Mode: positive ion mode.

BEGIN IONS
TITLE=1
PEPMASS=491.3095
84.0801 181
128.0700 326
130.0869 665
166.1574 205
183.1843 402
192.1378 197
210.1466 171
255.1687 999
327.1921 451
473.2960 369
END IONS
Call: Ion formula probably C27H43N2O6+. This scan alone may not settle the call. Observed at 5.2 min.
Chance of each structure for C27H42N2O6 [M+H]+: 15% CC12CCC(=O)C=C1CCC1C2C(O)CC2(C)C1CCC2(O)C(=O)COC(=O)C(N)CCCCN | 85% other
Peaks: m/z 327.1921 C16H27N2O5+ | m/z 255.1687 C13H23N2O3+ | m/z 192.1378 C12H18NO+ | m/z 183.1843 C11H23N2+ | m/z 130.0869 C6H12NO2+ | m/z 128.0700 C6H10NO2+ | m/z 84.0801 C5H10N+

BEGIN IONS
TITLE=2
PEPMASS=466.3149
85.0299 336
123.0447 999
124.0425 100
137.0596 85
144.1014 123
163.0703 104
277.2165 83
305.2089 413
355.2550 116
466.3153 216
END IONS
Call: Ion formula probably C26H44NO6+. Observed at 5.2 min.
Peaks: m/z 466.3153 precursor | m/z 305.2089 C19H29O3+ | m/z 277.2165 C18H29O2+ | m/z 144.1014 C7H14NO2+ | m/z 137.0596 C8H9O2+ | m/z 123.0447 C7H7O2+

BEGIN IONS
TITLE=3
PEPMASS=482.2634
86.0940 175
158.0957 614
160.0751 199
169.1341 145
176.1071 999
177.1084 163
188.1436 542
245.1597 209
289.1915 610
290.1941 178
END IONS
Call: Small ions: 169.1341 C9H17N2O+, 158.0957 C11H12N+. Observed at 5.2 min.

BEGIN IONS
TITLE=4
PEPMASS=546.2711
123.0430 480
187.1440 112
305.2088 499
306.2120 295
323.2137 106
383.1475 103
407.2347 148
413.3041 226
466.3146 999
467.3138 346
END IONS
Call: Likely formula C26H43NO9S ([M+H]+, ion C26H44NO9S+). Observed at 5.3 min.
Chance of each structure for C26H43NO9S [M+H]+: 22% C[N+](C)(C)CC(CC(=O)[O-])OC(=O)CCCCCCCCCCCCc1cc(O)cc(OS(=O)(=O)O)c1 (in silico) | 78% other
Peaks: m/z 466.3146 C26H44NO6+ | m/z 305.2088 C19H29O3+ | m/z 123.0430 C7H7O2+

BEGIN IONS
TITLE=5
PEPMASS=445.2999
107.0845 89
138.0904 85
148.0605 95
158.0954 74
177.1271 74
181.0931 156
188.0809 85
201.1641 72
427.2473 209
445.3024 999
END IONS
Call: Small ions: 158.0954 C11H12N+. Observed at 5.3 min.

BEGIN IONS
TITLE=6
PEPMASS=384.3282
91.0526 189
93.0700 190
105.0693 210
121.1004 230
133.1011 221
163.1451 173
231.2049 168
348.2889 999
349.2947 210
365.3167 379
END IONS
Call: Small ions: 133.1011 C10H13+, 121.1004 C9H13+, 105.0693 C8H9+, 93.0700 C7H9+. Observed at 5.3 min.

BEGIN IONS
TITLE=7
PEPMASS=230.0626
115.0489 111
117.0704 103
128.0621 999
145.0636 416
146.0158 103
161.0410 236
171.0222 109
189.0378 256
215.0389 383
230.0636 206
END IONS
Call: Tentatively 2,4-dimethylbenzo[e][1,3]benzothiazol-5-ol, Cc1nc2c(s1)c(C)c(O)c1ccccc12 (C13H11NOS, [M+H]+). Observed at 5.4 min.
Chance of each structure for C13H11NOS [M+H]+: 50% 2,4-dimethylbenzo[e][1,3]benzothiazol-5-ol, Cc1nc2c(s1)c(C)c(O)c1ccccc12 | 50% other
Peaks: m/z 230.0636 precursor | m/z 215.0389 C12H9NOS+• | m/z 189.0378 C11H9OS+ | m/z 161.0410 C10H9S+ | m/z 145.0636 C10H9O+ | m/z 128.0621 C10H8+• | m/z 117.0704 C9H9+

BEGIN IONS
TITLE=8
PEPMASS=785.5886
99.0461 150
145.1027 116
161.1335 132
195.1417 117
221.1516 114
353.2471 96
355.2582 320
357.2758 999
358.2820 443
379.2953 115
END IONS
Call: Ion formula probably C48H81O8+. Observed at 5.5 min.

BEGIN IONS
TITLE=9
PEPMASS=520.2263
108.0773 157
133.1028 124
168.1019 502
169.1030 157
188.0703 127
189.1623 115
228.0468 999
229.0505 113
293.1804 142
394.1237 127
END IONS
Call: Unassigned. Observed at 5.5 min.

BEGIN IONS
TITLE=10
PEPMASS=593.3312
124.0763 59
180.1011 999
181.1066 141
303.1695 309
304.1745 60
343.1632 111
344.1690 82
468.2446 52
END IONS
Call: Tentatively Urobilinogen, CCC1=C(C)C(Cc2[nH]c(Cc3[nH]c(CC4NC(=O)C(C)=C4CC)c(C)c3CCC(=O)O)c(CCC(=O)O)c2C)NC1=O (C33H44N4O6, [M+H]+). Likely class: Tetrapyrroles and derivatives. Observed at 5.5 min.
Chance of each structure for C33H44N4O6 [M+H]+: 64% Urobilinogen, CCC1=C(C)C(Cc2[nH]c(Cc3[nH]c(CC4NC(=O)C(C)=C4CC)c(C)c3CCC(=O)O)c(CCC(=O)O)c2C)NC1=O | 6% CCC1=C(C)C(Cc2[nH]c(Cc3[nH]c(CC4NC(=O)C(CC)=C4C)c(C)c3CCC(=O)O)c(CCC(=O)O)c2C)NC1=O | 30% other
Peaks: m/z 343.1632 C19H23N2O4+ | m/z 303.1695 C17H23N2O3+ | m/z 180.1011 C10H14NO2+ | m/z 124.0763 C7H10NO+

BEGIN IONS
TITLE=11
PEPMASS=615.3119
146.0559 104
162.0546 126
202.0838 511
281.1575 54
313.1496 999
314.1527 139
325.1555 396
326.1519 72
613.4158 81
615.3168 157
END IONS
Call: Tentatively Urobilinogen, CCC1=C(C)C(Cc2[nH]c(Cc3[nH]c(CC4NC(=O)C(C)=C4CC)c(C)c3CCC(=O)O)c(CCC(=O)O)c2C)NC1=O (C33H44N4O6, [M+Na]+). Likely class: Tetrapyrroles and derivatives. Observed at 5.5 min.
Chance of each structure for C33H44N4O6 [M+Na]+: 53% Urobilinogen, CCC1=C(C)C(Cc2[nH]c(Cc3[nH]c(CC4NC(=O)C(C)=C4CC)c(C)c3CCC(=O)O)c(CCC(=O)O)c2C)NC1=O | 16% CCC1=C(C)C(Cc2[nH]c(Cc3[nH]c(CC4NC(=O)C(CC)=C4C)c(C)c3CCC(=O)O)c(CCC(=O)O)c2C)NC1=O | 31% other
Peaks: m/z 615.3168 precursor | m/z 281.1575 C11H22N4NaO3+ | m/z 202.0838 C10H13NNaO2+ | m/z 162.0546 C9H8NO2+ | m/z 146.0559 C4H8N3O3+

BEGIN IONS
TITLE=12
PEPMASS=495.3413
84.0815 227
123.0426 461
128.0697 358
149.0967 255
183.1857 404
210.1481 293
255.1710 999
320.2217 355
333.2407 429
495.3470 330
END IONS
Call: Ion formula probably C27H47N2O6+. Observed at 5.6 min.
Peaks: m/z 495.3470 precursor | m/z 333.2407 C21H33O3+ | m/z 320.2217 C19H30NO3+ | m/z 255.1710 C13H23N2O3+ | m/z 210.1481 C12H20NO2+ | m/z 183.1857 C11H23N2+ | m/z 149.0967 C10H13O+ | m/z 128.0697 C6H10NO2+ | m/z 84.0815 C5H10N+

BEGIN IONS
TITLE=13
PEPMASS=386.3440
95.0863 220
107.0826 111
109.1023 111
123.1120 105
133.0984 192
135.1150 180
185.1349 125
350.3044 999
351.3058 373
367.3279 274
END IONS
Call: Small ions: 95.0863 C7H11+. Observed at 5.7 min.

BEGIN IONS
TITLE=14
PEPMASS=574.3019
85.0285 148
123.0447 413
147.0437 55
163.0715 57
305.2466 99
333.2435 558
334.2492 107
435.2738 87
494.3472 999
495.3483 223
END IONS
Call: Likely formula C28H47NO9S ([M+H]+, ion C28H48NO9S+). This scan alone may not settle the call. Observed at 5.7 min.
Chance of each structure for C28H47NO9S [M+H]+: 17% C[N+](C)(C)CC(CC(=O)[O-])OC(=O)CCCCCCCCCCCCCCc1cc(O)cc(OS(=O)(=O)O)c1 (in silico) | 83% other
Peaks: m/z 494.3472 C28H48NO6+ | m/z 435.2738 C25H39O6+ | m/z 305.2466 C20H33O2+ | m/z 147.0437 C9H7O2+ | m/z 123.0447 C7H7O2+ | m/z 85.0285 C4H5O2+

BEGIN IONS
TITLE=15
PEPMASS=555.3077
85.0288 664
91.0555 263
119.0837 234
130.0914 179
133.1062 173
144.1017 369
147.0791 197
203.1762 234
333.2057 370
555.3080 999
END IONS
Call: Small ions: 85.0288 C4H5O2+. Observed at 5.7 min.

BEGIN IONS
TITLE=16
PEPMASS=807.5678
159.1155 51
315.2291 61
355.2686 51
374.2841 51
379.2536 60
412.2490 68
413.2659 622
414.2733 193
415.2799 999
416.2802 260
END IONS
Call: Composition C48H80NaO8+; not identified further. This scan alone may not settle the call. Observed at 5.7 min.
Peaks: m/z 415.2799 C24H40NaO4+ | m/z 315.2291 C19H32NaO2+

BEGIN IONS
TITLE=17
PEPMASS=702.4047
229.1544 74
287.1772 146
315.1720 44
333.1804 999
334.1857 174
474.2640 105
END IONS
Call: Unknown. Observed at 5.8 min.

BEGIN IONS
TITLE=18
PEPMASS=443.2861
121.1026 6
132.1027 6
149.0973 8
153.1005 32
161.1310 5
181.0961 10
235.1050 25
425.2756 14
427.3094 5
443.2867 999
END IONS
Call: Precursor loses H2O to 425.2756. Small ions: 132.1027 C6H14NO2+. Observed at 5.8 min.

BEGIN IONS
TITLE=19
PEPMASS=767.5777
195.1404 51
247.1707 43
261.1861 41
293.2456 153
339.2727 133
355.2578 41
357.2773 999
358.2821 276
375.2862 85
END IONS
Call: Ion formula probably C48H79O7+. This scan alone may not settle the call. Observed at 5.8 min.
Peaks: m/z 357.2773 C24H37O2+ | m/z 293.2456 C19H33O2+ | m/z 261.1861 C17H25O2+

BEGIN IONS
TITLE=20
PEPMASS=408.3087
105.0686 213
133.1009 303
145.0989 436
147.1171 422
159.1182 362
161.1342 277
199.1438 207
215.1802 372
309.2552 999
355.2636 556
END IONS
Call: Composition C24H42NO4+; not identified further. This scan alone may not settle the call. Observed at 5.9 min.

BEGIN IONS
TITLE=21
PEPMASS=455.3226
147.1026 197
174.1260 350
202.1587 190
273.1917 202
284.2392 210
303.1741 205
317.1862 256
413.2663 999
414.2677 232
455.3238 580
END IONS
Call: Unassigned. Observed at 5.9 min.

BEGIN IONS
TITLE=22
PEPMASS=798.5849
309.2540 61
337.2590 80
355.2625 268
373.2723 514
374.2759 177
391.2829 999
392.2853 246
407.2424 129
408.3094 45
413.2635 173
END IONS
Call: Ion formula probably C48H80NO8+. This ion alone may not settle the call. Observed at 5.9 min.
Peaks: m/z 408.3094 C24H42NO4+ | m/z 407.2424 C23H35O6+ | m/z 391.2829 C24H39O4+ | m/z 373.2723 C24H37O3+ | m/z 355.2625 C24H35O2+ | m/z 337.2590 C17H37O6+

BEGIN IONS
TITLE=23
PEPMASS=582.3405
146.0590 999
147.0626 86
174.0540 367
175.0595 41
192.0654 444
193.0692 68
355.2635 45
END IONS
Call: Likely formula C34H47NO7 ([M+H]+, ion C34H48NO7+). Likely class: Steroids and steroid derivatives. This scan alone may not settle the call. Observed at 5.9 min.
Chance of each structure for C34H47NO7 [M+H]+: 15% CC(CCC(=O)O)C1CCC2C3C(O)CC4CC(OC(=O)CC5C(=O)Nc6ccccc65)CCC4(C)C3CC(O)C12C (in silico) | 85% other
Peaks: m/z 355.2635 C24H35O2+ | m/z 192.0654 C10H10NO3+ | m/z 174.0540 C10H8NO2+ | m/z 146.0590 C9H8NO+

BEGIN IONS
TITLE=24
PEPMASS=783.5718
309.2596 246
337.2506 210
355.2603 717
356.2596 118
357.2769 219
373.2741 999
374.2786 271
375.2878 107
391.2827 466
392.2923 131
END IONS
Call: Ion formula probably C48H77O8+. What was isolated is the M+2 isotope of that ion. Observed at 5.9 min.

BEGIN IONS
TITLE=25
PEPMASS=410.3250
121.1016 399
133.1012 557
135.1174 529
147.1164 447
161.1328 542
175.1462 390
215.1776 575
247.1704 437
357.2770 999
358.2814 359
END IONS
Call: Likely Deoxycholic acid, CC(CCC(=O)O)C1CCC2C3CCC4CC(O)CCC4(C)C3CC(O)C12C or a close isomer (C24H40O4, [M+NH4]+). Observed at 6.2 min.
Chance of each structure for C24H40O4 [M+NH4]+: 28% Deoxycholic acid, CC(CCC(=O)O)C1CCC2C3CCC4CC(O)CCC4(C)C3CC(O)C12C | 12% Hyodeoxycholic acid, CC(CCC(=O)O)C1CCC2C3CC(O)C4CC(O)CCC4(C)C3CCC12C | 8% ChenoDeoxyCholic acid, CC(CCC(=O)O)C1CCC2C3C(O)CC4CC(O)CCC4(C)C3CCC12C | 7% 3beta,4beta-Dihydroxy-5beta-cholan-24-oic acid, CC(CCC(=O)O)C1CCC2C3CCC4C(O)C(O)CCC4(C)C3CCC12C | 5% CC(CCC(=O)O)C1CCC2C3CCC4CCC(O)C(O)C4(C)C3CCC12C | 40% other
Peaks: m/z 357.2770 C24H37O2+ | m/z 161.1328 C12H17+ | m/z 147.1164 C11H15+ | m/z 135.1174 C10H15+ | m/z 133.1012 C10H13+ | m/z 121.1016 C9H13+

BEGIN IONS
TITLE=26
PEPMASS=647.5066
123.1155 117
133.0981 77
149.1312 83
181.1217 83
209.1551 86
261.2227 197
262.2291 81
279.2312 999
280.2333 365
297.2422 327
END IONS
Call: Ion formula probably C36H71O9+. Observed at 6.2 min.
Peaks: m/z 297.2422 C18H33O3+ | m/z 279.2312 C18H31O2+ | m/z 181.1217 C11H17O2+

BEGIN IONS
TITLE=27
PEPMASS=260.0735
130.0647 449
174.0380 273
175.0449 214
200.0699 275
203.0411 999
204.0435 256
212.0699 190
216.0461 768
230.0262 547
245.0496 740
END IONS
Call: Likely formula C14H13NO2S ([M+H]+, ion C14H14NO2S+). Observed at 6.2 min.
Peaks: m/z 245.0496 C13H11NO2S+• | m/z 230.0262 C12H8NO2S+ | m/z 216.0461 C12H10NOS+ | m/z 212.0699 C13H10NO2+ | m/z 200.0699 C12H10NO2+ | m/z 175.0449 C10H9NS+• | m/z 174.0380 C10H8NS+ | m/z 130.0647 C9H8N+

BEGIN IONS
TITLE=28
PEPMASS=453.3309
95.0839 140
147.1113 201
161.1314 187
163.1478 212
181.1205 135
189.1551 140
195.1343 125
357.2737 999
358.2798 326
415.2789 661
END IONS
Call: Small ions: 163.1478 C12H19+, 161.1314 C12H17+. Observed at 6.2 min.

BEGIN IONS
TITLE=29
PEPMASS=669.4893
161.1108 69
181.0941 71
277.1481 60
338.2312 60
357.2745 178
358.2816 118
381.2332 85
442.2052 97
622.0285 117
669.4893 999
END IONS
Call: Ion formula probably C36H70NaO9+. This ion alone may not settle the call. Observed at 6.2 min.

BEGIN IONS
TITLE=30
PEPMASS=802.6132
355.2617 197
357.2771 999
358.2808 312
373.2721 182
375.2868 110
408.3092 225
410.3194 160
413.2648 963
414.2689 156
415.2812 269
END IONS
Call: Ion formula probably C48H84NO8+. This ion alone may not settle the call. Observed at 6.3 min.
Peaks: m/z 415.2812 C26H39O4+ | m/z 410.3194 C28H42O2+• | m/z 408.3092 C24H42NO4+ | m/z 375.2868 C24H39O3+ | m/z 373.2721 C24H37O3+ | m/z 357.2771 C24H37O2+ | m/z 355.2617 C24H35O2+

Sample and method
Source: Mus musculus
Acquired on: maXis
Preparation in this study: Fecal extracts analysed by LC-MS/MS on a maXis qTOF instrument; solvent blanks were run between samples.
Method: maXis qTOF, LC-MS/MS
Material: feces
Time: before antibiotics
Treatment: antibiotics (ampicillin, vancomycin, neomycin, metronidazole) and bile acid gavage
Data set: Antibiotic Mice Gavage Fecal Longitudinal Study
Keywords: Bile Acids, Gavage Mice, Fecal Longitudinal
